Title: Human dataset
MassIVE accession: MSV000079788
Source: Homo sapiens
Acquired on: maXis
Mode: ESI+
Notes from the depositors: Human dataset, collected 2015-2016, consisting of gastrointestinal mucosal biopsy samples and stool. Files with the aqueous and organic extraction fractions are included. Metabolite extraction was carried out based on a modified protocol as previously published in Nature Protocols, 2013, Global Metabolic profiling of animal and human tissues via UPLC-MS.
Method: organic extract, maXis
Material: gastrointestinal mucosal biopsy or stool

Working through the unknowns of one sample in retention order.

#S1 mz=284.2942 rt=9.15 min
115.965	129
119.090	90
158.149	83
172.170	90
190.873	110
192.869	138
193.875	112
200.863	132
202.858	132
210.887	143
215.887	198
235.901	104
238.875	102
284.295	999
Tentative composition C18H38NO+. Some main peaks are unassigned, so the spectrum may be mixed.

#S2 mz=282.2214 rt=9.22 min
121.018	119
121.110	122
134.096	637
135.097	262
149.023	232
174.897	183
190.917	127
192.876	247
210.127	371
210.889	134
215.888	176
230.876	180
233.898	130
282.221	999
Tentative composition C20H28N+. Some main peaks are unassigned, so the spectrum may be mixed.

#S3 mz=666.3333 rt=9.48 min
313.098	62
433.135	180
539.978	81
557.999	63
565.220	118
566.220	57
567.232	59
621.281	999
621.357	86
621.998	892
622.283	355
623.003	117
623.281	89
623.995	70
Tentative composition C36H41FN9O3+. This scan alone may not settle the call.

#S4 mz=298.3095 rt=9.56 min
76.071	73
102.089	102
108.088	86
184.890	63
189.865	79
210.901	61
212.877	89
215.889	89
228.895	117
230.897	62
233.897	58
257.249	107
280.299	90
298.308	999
Tentative composition C19H40NO+.

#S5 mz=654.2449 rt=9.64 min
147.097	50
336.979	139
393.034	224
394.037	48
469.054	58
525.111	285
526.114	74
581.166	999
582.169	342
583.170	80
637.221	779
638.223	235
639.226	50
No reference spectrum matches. Candidate ion formulas, none certain: C33H40N3O9S+, score 0.34. Neutral losses: NH3 to 637.221.

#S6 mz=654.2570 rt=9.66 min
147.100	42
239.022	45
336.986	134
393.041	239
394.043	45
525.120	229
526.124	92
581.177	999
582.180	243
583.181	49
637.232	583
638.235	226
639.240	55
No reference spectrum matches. No confident formula. Neutral losses: NH3 to 637.232.

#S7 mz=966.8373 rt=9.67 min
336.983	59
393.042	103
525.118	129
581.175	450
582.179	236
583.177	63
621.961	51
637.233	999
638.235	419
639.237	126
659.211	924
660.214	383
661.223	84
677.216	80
Tentative composition C62H112NO6+. This scan alone may not settle the call. Some main peaks are unassigned, so the spectrum may be mixed.

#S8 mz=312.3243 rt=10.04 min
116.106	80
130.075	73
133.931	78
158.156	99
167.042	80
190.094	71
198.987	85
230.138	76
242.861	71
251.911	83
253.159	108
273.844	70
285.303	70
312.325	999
Tentative composition C20H42NO+. This scan alone may not settle the call.

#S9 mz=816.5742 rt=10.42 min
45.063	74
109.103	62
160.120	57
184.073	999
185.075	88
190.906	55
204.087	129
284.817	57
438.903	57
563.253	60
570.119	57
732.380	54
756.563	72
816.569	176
A weak lead: PC 36:3;O2, C44H82NO10P, [M+H]+.
Peak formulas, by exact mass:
  816.569 = precursor
  204.087 = C8H14NO5+
  184.073 = C5H15NO4P+

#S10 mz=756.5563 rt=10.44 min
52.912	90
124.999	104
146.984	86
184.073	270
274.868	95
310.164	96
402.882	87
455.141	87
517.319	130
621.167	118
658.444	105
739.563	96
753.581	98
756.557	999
Tentative composition C42H79NO8P+. This scan alone may not settle the call.

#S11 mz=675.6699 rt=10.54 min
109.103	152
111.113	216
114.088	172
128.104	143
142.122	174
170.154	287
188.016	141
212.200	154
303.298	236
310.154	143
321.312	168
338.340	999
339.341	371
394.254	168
Tentative composition C44H87N2O2+. This scan alone may not settle the call.

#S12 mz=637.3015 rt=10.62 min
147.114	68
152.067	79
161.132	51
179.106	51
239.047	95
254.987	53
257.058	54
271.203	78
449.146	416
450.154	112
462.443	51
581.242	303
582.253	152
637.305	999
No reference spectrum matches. No confident formula. Neutral losses: C4H8 to 581.242. Small ions: 161.132 C12H17+.

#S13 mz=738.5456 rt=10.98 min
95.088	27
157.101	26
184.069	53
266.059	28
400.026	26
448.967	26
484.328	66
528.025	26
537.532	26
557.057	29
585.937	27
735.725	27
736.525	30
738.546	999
Tentative composition C42H77NO7P+. This scan alone may not settle the call.

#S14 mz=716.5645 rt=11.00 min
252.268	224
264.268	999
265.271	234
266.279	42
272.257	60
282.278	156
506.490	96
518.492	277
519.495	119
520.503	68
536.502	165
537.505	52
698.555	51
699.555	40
A weak lead: HexCer 34:1;O3, C40H77NO9, [M+H]+.
Peak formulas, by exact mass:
  698.555 = C40H76NO8+ (loss of H2O)
  536.502 = C34H66NO3+
  518.492 = C34H64NO2+
  506.490 = C33H64NO2+
  282.278 = C18H36NO+
  272.257 = C16H34NO2+
  264.268 = C18H34N+
  252.268 = C17H34N+

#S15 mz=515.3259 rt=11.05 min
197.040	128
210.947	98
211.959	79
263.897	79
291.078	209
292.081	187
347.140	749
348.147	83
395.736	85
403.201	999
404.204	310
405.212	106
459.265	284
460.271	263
Ion C31H48O4P+, likely [M+H]+ of C31H47O4P; structure open.
Peak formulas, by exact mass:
  459.265 = C27H40O4P+ (loss of C4H8)
  403.201 = C23H32O4P+
  347.140 = C19H24O4P+
  291.078 = C15H16O4P+
Chance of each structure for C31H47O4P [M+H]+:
  6% CC(=O)CP(=O)(Oc1ccc(C(C)(C)C)cc1C(C)(C)C)Oc1ccc(C(C)(C)C)cc1C(C)(C)C (in silico)
  6% CC(C)(C)c1cc2c(c(C(C)(C)C)c1)OP(=O)(O)Oc1c(cc(C(C)(C)C)cc1C(C)(C)C)CCC2
  88% something else
